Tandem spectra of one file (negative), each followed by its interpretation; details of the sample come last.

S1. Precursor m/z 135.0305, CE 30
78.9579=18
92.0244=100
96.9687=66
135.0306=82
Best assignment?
Precursor loses HNCO to 92.0244. It comes off at 0.9 min.

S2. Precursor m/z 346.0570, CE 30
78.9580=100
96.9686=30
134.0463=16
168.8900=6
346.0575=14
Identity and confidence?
Likely adenosine 5'-monophosphate, Nc1ncnc2c1ncn2C1OC(COP(=O)(O)O)C(O)C1O (C10H14N5O7P, [M-H]-). Class: Purine nucleotides. Estimated probability 0.85. It comes off at 0.9 min.
Fragment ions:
  346.0575 = precursor
  134.0463 = C5H4N5- deprotonated adenine
  96.9686 = H2O4P- dihydrogen phosphate
  78.9580 = O3P- metaphosphate
Possible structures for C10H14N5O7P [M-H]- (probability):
  adenosine 5'-monophosphate, Nc1ncnc2c1ncn2C1OC(COP(=O)(O)O)C(O)C1O, p=0.85
  something else, p=0.15

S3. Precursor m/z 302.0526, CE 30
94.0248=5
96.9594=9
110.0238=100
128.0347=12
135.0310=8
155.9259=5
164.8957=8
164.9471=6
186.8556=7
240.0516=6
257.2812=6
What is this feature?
C11H12NO9-; most likely C11H15NO10 as [M-H-H2O]-. No structure assigned. Class: Carboxylic acids and derivatives. Another ion of the same compound would help confirm this. Estimated probability 0.84. It comes off at 0.9 min.
Fragment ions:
  128.0347 = C5H6NO3-
  110.0238 = C5H4NO2-

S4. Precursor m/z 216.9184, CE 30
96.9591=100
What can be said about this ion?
Reads as inorganic or metal-containing ion. A better scan would help confirm this. Estimated probability 0.74. The spectrum may be mixed. It comes off at 1.0 min.

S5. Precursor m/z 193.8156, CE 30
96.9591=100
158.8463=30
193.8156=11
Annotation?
Reads as inorganic or metal-containing ion. Estimated probability 0.80. It comes off at 1.0 min.

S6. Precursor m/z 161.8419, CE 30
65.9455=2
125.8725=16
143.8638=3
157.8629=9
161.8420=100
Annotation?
Reads as inorganic or metal-containing ion. Estimated probability 0.80. It comes off at 1.0 min.

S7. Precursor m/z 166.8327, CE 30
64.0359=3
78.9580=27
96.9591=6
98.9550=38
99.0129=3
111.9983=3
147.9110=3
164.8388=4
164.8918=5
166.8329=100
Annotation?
Reads as inorganic or metal-containing ion. Estimated probability 0.80. It comes off at 1.0 min.

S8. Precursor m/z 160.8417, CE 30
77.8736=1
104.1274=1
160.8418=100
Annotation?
Reads as inorganic or metal-containing ion. A better scan would help confirm this. Estimated probability 0.78. It comes off at 1.0 min.

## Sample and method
Acquired on: Thermo Q Exactive Orbitrap
Preparation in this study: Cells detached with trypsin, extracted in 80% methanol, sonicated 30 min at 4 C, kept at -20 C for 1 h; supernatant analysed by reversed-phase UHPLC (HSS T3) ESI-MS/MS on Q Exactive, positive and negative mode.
Run type: pooled QC
Method: negative mode, reversed phase
Sample: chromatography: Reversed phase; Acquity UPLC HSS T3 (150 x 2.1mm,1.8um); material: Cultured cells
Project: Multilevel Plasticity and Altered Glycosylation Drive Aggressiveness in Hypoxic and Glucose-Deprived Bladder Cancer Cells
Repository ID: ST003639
